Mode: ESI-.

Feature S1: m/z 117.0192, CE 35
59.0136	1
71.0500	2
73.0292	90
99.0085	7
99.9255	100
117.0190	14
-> [M-H]- of C4H6O4, probably Succinic acid, O=C(O)CCC(=O)O. The spectrum may be mixed. RT 125 s.

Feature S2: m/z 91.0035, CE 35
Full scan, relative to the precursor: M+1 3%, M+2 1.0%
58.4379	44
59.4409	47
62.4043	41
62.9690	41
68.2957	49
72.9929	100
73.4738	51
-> Ion formula probably C2H3O4-. This scan alone may not settle the call. Much of the strong signal is not assigned to this ion. RT 129 s.

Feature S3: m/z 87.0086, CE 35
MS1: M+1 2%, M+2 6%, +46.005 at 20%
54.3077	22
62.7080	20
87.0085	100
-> Ion formula probably C3H3O3-. This scan alone may not settle the call. RT 128 s.

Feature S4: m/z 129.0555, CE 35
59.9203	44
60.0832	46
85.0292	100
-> Ion formula probably C6H9O3-. Confidence 0.51. The spectrum may be mixed. RT 126 s.
Assigned peaks: 85.0292: C4H5O2- (C2H4O lost)
Structure candidates for C6H10O3 [M-H]-, most likely first: 2-Oxohexanoic acid, CCCCC(=O)C(=O)O 0.26; none of these 0.74

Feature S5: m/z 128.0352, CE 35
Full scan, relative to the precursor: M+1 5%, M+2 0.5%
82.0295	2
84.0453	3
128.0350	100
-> Ion formula C5H6NO3-; adduct and structure open. Likely class: Carboxylic acids and derivatives. Confidence 1.00. RT 129 s.
Assigned peaks: 82.0295: C4H4NO- (CH2O2 lost); 84.0453: C4H6NO- (CO2 lost); 128.0350: precursor

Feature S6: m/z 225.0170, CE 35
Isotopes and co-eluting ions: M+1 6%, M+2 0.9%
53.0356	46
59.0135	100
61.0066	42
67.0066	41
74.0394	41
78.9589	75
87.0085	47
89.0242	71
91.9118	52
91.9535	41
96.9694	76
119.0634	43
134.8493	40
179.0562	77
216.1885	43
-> Ion formula probably C6H10O7P-. Much of the strong signal is not assigned to this ion. RT 126 s.

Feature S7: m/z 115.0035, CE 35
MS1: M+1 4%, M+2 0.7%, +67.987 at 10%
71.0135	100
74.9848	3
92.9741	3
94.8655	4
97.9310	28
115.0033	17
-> Ion formula probably C4H3O4-. Possibly formed in the source. Confidence 0.73. RT 131 s.
Assigned peaks: 71.0135: C3H3O2- (CO2 lost); 115.0033: precursor

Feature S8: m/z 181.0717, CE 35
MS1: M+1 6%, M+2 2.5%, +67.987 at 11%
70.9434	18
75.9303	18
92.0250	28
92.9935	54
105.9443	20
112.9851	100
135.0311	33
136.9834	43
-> Ion formula probably C6H13O6-. This scan alone may not settle the call. Much of the strong signal is not assigned to this ion. RT 132 s.

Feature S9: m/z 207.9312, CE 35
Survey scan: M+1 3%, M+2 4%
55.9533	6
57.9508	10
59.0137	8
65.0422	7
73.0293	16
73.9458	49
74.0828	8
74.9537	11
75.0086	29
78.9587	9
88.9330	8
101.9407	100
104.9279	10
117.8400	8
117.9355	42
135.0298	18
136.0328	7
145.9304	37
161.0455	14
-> Reads as inorganic or metal-containing ion. Confidence 0.80. RT 125 s.

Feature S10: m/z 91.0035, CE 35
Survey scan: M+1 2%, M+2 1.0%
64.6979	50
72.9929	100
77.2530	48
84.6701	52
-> Ion formula probably C2H3O4-. This scan alone may not settle the call. Much of the strong signal is not assigned to this ion. RT 132 s.

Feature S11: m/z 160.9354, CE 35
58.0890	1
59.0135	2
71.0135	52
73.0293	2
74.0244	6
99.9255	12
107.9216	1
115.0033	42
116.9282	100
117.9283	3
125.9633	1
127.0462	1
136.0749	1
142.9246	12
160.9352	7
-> Likely iron adduct ion: FeCH3N3OS-. Confidence 0.95. RT 130 s.

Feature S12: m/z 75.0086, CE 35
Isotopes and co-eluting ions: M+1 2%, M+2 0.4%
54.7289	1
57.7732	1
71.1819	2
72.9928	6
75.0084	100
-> Ion formula C2H3O3-; adduct and structure open. This scan alone may not settle the call. RT 127 s.

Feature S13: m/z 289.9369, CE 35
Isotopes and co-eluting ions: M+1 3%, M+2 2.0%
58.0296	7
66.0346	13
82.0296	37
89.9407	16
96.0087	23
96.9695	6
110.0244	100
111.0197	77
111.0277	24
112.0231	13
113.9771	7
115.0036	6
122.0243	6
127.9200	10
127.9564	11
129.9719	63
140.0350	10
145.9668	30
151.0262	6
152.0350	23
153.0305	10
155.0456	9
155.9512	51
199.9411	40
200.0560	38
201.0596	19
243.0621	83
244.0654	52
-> Reads as inorganic or metal-containing ion. This scan alone may not settle the call. Confidence 0.78. RT 128 s.

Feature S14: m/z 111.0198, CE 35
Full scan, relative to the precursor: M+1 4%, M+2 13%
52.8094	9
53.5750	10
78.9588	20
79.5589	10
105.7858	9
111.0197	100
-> Ion formula probably C4H3N2O2-. This scan alone may not settle the call. RT 130 s.

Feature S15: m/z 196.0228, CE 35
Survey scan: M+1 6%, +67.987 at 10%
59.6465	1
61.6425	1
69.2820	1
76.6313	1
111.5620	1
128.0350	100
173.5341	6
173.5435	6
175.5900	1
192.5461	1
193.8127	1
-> Ion formula C6H7NNaO5-; adduct and structure open. Likely class: Carboxylic acids and derivatives. Another ion of the same compound would help confirm this. Confidence 0.97. RT 128 s.
Assigned peaks: 128.0350: C5H6NO3- (CHNaO2 lost)

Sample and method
Species: Homo sapiens
Instrument: Thermo Fusion Tribrid Orbitrap
Study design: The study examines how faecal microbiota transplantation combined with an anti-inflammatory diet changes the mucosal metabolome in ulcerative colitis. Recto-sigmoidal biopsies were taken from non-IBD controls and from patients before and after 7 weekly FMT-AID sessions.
Treatment: before FMT-AID
Clinical group: ulcerative colitis
Material: colon biopsy
Sample: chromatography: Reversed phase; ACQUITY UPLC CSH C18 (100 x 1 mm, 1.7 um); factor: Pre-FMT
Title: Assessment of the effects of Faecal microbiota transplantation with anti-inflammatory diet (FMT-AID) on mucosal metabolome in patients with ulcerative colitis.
